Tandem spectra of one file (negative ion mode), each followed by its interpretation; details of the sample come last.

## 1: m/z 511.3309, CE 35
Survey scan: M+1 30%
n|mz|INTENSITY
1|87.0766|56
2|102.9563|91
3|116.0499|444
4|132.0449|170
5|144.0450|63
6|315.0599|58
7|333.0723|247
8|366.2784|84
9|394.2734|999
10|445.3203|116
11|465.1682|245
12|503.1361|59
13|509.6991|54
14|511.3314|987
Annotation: Tentative composition C34H43N2O2-. Confidence 0.54. tR 198 s.
Peaks: 116.0499: C8H6N-; 132.0449: C8H6NO-; 144.0450: C9H6NO-; 366.2784: C25H36NO- (C9H7NO lost); 394.2734: C26H36NO2- (C8H7N lost); 445.3203: C30H41N2O- (C4H2O lost); 511.3314: C34H43N2O2- (precursor)

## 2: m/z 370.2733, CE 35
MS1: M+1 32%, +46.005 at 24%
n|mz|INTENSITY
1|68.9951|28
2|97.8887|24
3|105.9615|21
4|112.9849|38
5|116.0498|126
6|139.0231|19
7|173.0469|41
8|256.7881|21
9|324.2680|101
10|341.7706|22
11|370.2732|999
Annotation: Tentative formulas, best first: C24H36NO2- (score 0.65, explains 45%). If C24H36NO2-: fragment formulas: 324.2680 C23H34N-, 116.0498 C8H6N-. Losses from the precursor: CH2O2 to 324.2680. tR 196 s.

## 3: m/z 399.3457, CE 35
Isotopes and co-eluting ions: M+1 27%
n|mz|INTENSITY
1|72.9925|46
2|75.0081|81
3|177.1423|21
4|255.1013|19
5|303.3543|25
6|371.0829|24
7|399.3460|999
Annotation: Composition C24H47O4-; not identified further. This scan alone may not settle the call. Confidence 0.94. tR 198 s.
Peaks: 72.9925: C2HO3-; 75.0081: C2H3O3-; 399.3460: C24H47O4- (precursor)

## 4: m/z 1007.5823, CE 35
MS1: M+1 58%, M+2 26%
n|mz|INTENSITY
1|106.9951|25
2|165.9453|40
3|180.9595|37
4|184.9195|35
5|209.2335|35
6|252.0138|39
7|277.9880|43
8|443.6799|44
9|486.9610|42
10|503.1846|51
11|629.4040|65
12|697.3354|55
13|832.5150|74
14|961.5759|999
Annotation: Tentative composition C57H79N6O10-. Confidence 0.69. tR 208 s.
Peaks: 277.9880: C6H4N3O10-; 961.5759: C56H77N6O8- (CH2O2 lost)

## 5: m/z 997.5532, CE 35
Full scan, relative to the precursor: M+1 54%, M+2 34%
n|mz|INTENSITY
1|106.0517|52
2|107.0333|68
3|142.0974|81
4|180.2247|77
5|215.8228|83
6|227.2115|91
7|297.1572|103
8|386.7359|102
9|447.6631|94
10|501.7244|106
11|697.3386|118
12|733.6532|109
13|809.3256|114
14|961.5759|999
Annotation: Losses from the precursor: HCl to 961.5759. tR 196 s.

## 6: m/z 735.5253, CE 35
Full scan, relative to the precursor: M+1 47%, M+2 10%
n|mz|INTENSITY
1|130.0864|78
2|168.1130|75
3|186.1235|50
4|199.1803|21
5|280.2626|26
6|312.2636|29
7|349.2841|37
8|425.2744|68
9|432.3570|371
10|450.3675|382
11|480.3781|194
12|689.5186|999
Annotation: Tentative composition C40H71N4O8-. Confidence 0.67. tR 209 s.
Peaks: 130.0864: C6H12NO2-; 168.1130: C8H14N3O-; 186.1235: C8H16N3O2-; 425.2744: C21H37N4O5-; 432.3570: C26H46N3O2-; 450.3675: C26H48N3O3-; 689.5186: C39H69N4O6- (CH2O2 lost)

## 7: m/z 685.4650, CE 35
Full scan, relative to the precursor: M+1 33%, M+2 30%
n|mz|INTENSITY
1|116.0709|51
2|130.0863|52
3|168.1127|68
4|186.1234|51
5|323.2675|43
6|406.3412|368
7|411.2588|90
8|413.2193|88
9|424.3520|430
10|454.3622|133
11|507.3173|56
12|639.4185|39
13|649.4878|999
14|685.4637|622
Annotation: Losses from the precursor: HCl to 649.4878. tR 201 s.

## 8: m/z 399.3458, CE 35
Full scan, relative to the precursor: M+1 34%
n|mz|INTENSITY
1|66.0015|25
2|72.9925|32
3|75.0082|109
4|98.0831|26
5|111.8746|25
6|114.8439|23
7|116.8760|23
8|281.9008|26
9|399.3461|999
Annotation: Composition C24H47O4-; not identified further. This scan alone may not settle the call. tR 209 s.

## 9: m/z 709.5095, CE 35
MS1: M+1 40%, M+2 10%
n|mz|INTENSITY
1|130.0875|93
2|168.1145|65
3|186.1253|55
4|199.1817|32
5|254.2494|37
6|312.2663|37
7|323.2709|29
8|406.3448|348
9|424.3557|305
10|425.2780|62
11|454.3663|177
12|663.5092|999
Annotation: Tentative composition C38H69N4O8-. Confidence 0.55. tR 211 s.
Peaks: 130.0875: C6H12NO2-; 168.1145: C8H14N3O-; 406.3448: C24H44N3O2-; 425.2780: C21H37N4O5-; 663.5092: C37H67N4O6- (CH2O2 lost)

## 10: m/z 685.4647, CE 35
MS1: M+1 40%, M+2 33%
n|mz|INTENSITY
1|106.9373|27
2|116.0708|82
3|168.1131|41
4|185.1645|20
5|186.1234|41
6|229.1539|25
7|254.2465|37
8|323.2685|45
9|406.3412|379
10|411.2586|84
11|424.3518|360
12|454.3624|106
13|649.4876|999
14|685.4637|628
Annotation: Losses from the precursor: HCl to 649.4876. tR 195 s.

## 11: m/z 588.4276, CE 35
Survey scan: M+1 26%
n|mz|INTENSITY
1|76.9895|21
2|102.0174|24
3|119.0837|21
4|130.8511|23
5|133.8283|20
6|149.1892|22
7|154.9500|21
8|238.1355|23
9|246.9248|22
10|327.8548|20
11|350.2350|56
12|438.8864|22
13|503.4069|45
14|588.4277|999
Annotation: Composition C32H62NO6S-; not identified further. This scan alone may not settle the call. tR 202 s.

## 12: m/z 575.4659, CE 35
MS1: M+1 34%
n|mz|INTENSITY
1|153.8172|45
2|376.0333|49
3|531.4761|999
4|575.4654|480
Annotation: Tentative composition C36H63O5-. Confidence 0.87. tR 197 s.
Peaks: 531.4761: C35H63O3- (CO2 lost); 575.4654: C36H63O5- (precursor)

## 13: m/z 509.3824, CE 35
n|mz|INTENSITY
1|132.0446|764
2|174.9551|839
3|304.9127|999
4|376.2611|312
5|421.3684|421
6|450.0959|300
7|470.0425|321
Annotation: Composition C30H53O6-; not identified further. This scan alone may not settle the call. The spectrum may be mixed. tR 210 s.

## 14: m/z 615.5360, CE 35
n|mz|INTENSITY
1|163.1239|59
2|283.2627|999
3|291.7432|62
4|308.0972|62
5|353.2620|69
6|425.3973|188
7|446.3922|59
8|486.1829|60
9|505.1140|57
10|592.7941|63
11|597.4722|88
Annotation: Tentative composition C40H71O4-. This scan alone may not settle the call. Confidence 0.84. The spectrum may be mixed. tR 207 s.
Peaks: 283.2627: C18H35O2-; 425.3973: C27H53O3- (C13H18O lost)

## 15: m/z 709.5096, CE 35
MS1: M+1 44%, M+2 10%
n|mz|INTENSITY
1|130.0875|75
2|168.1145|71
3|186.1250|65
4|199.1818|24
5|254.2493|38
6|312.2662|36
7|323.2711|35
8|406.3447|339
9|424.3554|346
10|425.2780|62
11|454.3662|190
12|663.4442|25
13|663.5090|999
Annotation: Tentative composition C38H69N4O8-. Confidence 0.55. tR 208 s.
Peaks: 130.0875: C6H12NO2-; 168.1145: C8H14N3O-; 186.1250: C8H16N3O2-; 406.3447: C24H44N3O2-; 425.2780: C21H37N4O5-; 663.5090: C37H67N4O6- (CH2O2 lost)

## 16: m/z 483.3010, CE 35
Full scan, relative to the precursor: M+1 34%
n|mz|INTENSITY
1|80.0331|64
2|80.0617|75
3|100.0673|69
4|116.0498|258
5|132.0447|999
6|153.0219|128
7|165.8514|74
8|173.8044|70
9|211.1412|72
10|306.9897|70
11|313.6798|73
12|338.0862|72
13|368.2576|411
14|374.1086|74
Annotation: Tentative formulas, best first: C32H39N2O2- (score 0.30, explains 54%). tR 201 s.

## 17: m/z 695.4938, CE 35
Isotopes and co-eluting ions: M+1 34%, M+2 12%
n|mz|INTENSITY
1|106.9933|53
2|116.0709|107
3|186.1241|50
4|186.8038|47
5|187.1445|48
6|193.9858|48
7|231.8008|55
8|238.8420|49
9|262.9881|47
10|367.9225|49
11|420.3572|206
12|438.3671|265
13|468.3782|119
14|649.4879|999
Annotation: Tentative composition C37H67N4O8-. This scan alone may not settle the call. Confidence 0.89. tR 210 s.
Peaks: 116.0709: C5H10NO2-; 186.1241: C8H16N3O2-; 187.1445: C9H19N2O2-; 420.3572: C25H46N3O2-; 438.3671: C25H48N3O3-; 468.3782: C26H50N3O4-; 649.4879: C36H65N4O6- (CH2O2 lost)

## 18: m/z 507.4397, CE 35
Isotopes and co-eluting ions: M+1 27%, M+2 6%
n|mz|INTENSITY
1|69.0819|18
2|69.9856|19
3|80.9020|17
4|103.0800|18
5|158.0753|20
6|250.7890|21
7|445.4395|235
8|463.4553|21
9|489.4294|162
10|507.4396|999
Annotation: Composition C32H59O4-; not identified further. This scan alone may not settle the call. Confidence 0.94. tR 210 s.
Peaks: 445.4395: C31H57O- (CH2O3 lost); 489.4294: C32H57O3- (H2O lost); 507.4396: C32H59O4- (precursor)

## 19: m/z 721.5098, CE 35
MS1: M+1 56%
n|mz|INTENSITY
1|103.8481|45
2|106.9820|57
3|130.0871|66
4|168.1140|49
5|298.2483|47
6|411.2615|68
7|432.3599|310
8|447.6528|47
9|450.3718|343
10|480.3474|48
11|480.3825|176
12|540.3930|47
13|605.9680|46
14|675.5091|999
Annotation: Tentative composition C39H69N4O8-. Confidence 0.77. tR 210 s.
Peaks: 130.0871: C6H12NO2-; 168.1140: C8H14N3O-; 298.2483: C16H32N3O2-; 411.2615: C20H35N4O5-; 432.3599: C26H46N3O2-; 540.3930: C30H54NO7- (C9H15N3O lost); 675.5091: C38H67N4O6- (CH2O2 lost)

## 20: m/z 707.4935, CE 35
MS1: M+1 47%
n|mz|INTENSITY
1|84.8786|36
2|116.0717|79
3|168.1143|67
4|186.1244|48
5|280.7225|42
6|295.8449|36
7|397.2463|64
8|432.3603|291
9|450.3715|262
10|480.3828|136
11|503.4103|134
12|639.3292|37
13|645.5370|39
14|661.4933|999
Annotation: Tentative formulas, best first: C38H67N4O8- (score 0.08, explains 72%). tR 200 s.

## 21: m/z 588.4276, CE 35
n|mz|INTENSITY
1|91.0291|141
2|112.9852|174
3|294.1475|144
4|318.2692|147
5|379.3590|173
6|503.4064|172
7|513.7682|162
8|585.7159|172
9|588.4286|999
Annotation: Composition C32H62NO6S-; not identified further. This scan alone may not settle the call. tR 206 s.

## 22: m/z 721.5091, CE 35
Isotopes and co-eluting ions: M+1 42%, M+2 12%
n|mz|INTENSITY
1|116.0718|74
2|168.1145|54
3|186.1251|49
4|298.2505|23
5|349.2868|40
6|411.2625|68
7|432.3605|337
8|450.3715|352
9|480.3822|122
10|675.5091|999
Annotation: Tentative composition C39H69N4O8-. Confidence 0.77. tR 200 s.
Peaks: 116.0718: C5H10NO2-; 168.1145: C8H14N3O-; 186.1251: C8H16N3O2-; 411.2625: C20H35N4O5-; 432.3605: C26H46N3O2-; 675.5091: C38H67N4O6- (CH2O2 lost)

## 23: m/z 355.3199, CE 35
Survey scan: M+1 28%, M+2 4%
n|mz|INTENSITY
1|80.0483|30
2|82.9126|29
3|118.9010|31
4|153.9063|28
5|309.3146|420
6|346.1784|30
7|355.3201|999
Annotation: Tentative composition C22H43O3-. Confidence 0.71. tR 195 s.
Peaks: 309.3146: C21H41O- (CH2O2 lost); 355.3201: C22H43O3- (precursor)

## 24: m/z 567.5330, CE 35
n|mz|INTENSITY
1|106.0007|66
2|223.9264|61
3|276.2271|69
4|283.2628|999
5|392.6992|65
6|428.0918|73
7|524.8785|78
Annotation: Tentative composition C36H71O4-. Confidence 0.65. tR 206 s.
Peaks: 283.2628: C18H35O2-

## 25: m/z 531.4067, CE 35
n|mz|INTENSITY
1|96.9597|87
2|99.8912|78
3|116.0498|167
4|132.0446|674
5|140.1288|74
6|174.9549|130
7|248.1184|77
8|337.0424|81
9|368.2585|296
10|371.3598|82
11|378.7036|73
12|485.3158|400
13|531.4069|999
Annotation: Likely formula C30H60O5S ([M-H]-, ion C30H59O5S-). The spectrum may be mixed. tR 196 s.

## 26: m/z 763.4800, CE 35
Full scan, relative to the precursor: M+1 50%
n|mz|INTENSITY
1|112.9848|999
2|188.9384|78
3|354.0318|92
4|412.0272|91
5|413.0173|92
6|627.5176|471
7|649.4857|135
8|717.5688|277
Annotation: Tentative composition C38H68N4NaO10-. This ion alone may not settle the call. Confidence 0.84. tR 196 s.
Peaks: 112.9848: C2H2NaO4-

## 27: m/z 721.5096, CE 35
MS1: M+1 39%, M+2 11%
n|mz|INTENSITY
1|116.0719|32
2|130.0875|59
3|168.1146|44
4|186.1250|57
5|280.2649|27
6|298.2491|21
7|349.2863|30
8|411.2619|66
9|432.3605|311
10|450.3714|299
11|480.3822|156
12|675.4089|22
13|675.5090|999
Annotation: Tentative composition C39H69N4O8-. Confidence 0.77. tR 207 s.
Peaks: 130.0875: C6H12NO2-; 168.1146: C8H14N3O-; 186.1250: C8H16N3O2-; 411.2619: C20H35N4O5-; 432.3605: C26H46N3O2-; 675.5090: C38H67N4O6- (CH2O2 lost)

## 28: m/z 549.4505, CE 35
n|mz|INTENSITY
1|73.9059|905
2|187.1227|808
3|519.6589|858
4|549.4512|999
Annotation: Composition C34H61O5-; not identified further. This scan alone may not settle the call. Some main peaks are unassigned, so the spectrum may be mixed. tR 210 s.

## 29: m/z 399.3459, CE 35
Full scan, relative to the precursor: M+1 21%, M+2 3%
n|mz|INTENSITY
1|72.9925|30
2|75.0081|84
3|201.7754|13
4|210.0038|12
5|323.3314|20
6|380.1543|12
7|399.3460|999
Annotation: Composition C24H47O4-; not identified further. This scan alone may not settle the call. Confidence 0.94. tR 205 s.
Peaks: 72.9925: C2HO3-; 75.0081: C2H3O3-; 323.3314: C22H43O- (C2H4O3 lost); 399.3460: C24H47O4- (precursor)

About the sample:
Organism or sample type: Homo sapiens
Instrument: Obitrap ID-X Tribrid
Method: HILIC, negative ESI, metabolomics
Clinical group: deceased body donor
Time: 834 days post-mortem
Material: tibial bone
Decomposition stage: Skeletonised
Project: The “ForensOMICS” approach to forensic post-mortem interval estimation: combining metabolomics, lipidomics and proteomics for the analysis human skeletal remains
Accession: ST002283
